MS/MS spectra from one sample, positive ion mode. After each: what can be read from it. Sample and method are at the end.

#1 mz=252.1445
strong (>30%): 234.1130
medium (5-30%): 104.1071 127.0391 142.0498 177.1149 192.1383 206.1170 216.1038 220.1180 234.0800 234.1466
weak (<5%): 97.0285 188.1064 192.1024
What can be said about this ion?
Ion formula probably C10H22NO6+. This ion alone may not settle the call. Observed at 0.6 min.

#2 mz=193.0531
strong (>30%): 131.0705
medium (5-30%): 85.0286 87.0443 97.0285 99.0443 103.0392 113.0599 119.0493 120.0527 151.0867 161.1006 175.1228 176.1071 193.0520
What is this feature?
Low-mass fragments fit 131.0705 C6H11O3+, 113.0599 C6H9O2+, 103.0392 C4H7O3+, 99.0443 C5H7O2+, 87.0443 C4H7O2+, 85.0286 C4H5O2+. Formula candidates: C7H13O4S+ 0.28. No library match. Observed at 0.7 min.

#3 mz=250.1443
strong (>30%): 250.1444 [C14H20NO3+ (precursor)]
medium (5-30%): 232.0977
weak (<5%): 126.0551 [C6H8NO2+] 138.0552 [C7H8NO2+] 176.1070 [C11H14NO+ (loss of C3H6O2)] 182.0816 [C9H12NO3+ (loss of C5H8)] 190.1225 [C12H16NO+ (loss of C2H4O2)] 200.0919 204.1020 [C12H14NO2+ (loss of C2H6O)] 204.1382 [C13H18NO+ (loss of CH2O2)] 206.1169 [C12H16NO2+ (loss of C2H4O)] 218.1024 232.1340 [C14H18NO2+ (loss of H2O)] 232.1522
What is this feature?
The ion is C14H20NO3+. Confidence 0.95. Observed at 0.7 min.

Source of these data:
Source given for the study: environmental samples
Mass spectrometer: Q Exactive
Study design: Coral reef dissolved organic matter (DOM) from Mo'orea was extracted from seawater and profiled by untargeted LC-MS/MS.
Material: seawater DOM (PPL extract)
Setting: coral reef, Mo'orea
Method: Q Exactive LC-MS/MS, PPL extract
Study: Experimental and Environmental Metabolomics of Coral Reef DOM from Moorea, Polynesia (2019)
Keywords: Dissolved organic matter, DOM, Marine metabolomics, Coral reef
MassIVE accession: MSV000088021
